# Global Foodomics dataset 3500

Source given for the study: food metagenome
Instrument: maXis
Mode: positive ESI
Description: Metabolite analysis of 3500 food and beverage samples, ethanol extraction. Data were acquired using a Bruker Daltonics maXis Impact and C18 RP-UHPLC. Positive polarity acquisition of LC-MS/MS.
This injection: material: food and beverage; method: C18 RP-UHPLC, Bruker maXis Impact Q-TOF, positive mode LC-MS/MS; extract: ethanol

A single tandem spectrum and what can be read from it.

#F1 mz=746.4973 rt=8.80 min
184.0730 | 999 C5H15NO4P+
587.4673 | 219 C37H63O5+
547.4341 | 219 C34H59O5+
605.4780 | 158 C37H65O6+
313.2739 | 136 C19H37O3+
275.2013 | 122 C18H27O2+
507.4097 | 105
588.4739 | 87 C33H67NO5P+
109.1009 | 77 C8H13+
609.4592 | 75
318.2403 | 69
670.4469 | 67
606.4796 | 61
569.4558 | 60
159.1189 | 59
107.0858 | 54 C8H11+
607.4821 | 53 C37H68O4P+
349.2440 | 49
227.1290 | 47
95.0849 | 46 C7H11+
603.5278 | 46
589.4774 | 45
278.2077 | 44
548.4401 | 43
217.1591 | 42 C15H21O+
149.0931 | 41
81.0706 | 41 C6H9+
239.2346 | 41
Assignment: Tentative composition C39H73NO10P+.
